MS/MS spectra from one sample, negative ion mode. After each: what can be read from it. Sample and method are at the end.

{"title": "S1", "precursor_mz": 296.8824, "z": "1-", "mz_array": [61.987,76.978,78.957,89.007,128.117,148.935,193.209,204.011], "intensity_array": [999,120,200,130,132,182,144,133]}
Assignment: Reads as inorganic or metal-containing ion. RT = 1.2 min Collision energy 60.

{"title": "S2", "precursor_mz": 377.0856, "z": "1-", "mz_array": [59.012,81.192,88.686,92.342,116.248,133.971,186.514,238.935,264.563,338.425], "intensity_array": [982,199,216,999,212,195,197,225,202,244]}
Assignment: Tentative composition C11H22O12P-. A better scan would help confirm this. Much of the strong signal is not assigned to this ion. RT = 1.3 min Collision energy 60.

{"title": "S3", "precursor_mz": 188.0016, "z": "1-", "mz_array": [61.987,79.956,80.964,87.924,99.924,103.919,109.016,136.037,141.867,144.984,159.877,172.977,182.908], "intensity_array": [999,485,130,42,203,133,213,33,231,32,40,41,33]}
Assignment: Reads as inorganic or metal-containing ion. RT = 2.1 min Collision energy 60.

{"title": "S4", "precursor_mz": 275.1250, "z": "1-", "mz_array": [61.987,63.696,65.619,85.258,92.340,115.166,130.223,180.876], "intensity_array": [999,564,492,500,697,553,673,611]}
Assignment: Tentative composition C11H19N2O6-. A better scan would help confirm this. Much of the strong signal is not assigned to this ion. RT = 2.3 min Collision energy 60.

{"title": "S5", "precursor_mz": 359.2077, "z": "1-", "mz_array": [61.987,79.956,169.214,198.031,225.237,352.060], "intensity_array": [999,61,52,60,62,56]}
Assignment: Tentative composition C18H31O7-. Much of the strong signal is not assigned to this ion. RT = 3.6 min Collision energy 60.

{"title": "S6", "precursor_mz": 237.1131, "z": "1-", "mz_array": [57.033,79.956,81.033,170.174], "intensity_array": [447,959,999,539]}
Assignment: Tentative composition C13H17O4-. Much of the strong signal is not assigned to this ion. RT = 3.8 min Collision energy 60.

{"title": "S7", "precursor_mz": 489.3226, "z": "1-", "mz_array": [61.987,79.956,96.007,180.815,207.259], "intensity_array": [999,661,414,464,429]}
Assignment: Tentative composition C29H45O6-. Much of the strong signal is not assigned to this ion. RT = 3.8 min Collision energy 60.

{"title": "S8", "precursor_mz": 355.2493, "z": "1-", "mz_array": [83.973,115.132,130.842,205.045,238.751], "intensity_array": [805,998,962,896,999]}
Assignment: Ion formula C20H35O5-; adduct and structure open. Much of the strong signal is not assigned to this ion. RT = 4.2 min Collision energy 60.

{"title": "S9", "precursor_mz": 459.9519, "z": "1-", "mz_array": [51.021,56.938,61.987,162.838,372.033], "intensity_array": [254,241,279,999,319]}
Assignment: Reads as inorganic or metal-containing ion. RT = 4.3 min Collision energy 60.

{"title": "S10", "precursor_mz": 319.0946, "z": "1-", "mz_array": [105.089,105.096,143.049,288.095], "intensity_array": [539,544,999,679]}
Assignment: Tentative composition C18H16NaO4-. Another ion of the same compound would help confirm this. Much of the strong signal is not assigned to this ion. RT = 4.3 min Collision energy 60.

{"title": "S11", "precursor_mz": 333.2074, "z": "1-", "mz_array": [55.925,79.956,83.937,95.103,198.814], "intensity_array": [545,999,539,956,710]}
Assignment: Tentative composition C20H29O4-. Much of the strong signal is not assigned to this ion. RT = 4.7 min Collision energy 60.

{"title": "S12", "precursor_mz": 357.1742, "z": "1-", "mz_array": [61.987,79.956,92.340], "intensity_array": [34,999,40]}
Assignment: Tentative composition C18H29O5S-. Another ion of the same compound would help confirm this. RT = 4.9 min Collision energy 60.

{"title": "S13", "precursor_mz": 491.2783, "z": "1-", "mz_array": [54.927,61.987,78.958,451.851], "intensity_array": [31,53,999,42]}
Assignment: Tentative composition C24H44O8P-. RT = 5.1 min Collision energy 60.

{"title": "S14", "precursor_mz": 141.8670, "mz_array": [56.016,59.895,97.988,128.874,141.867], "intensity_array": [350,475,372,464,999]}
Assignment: Reads as inorganic or metal-containing ion. RT = 5.1 min Collision energy 60.

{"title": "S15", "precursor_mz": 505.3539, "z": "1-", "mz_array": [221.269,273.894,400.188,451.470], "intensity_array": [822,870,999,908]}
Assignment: Tentative composition C30H49O6-. Much of the strong signal is not assigned to this ion. RT = 5.8 min Collision energy 60.

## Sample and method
Organism or sample type: Rattus norvegicus
Mass spectrometer: Thermo Q Exactive Orbitrap
Sample metadata: treatment: normal saline (control); material: feces; health: healthy control; chromatography: Reversed phase; ACQUITY UPLC HSS T3 (100 x 2.1mm, 1.8um); concentration: 0.90%; duration: 2 weeks
Dataset: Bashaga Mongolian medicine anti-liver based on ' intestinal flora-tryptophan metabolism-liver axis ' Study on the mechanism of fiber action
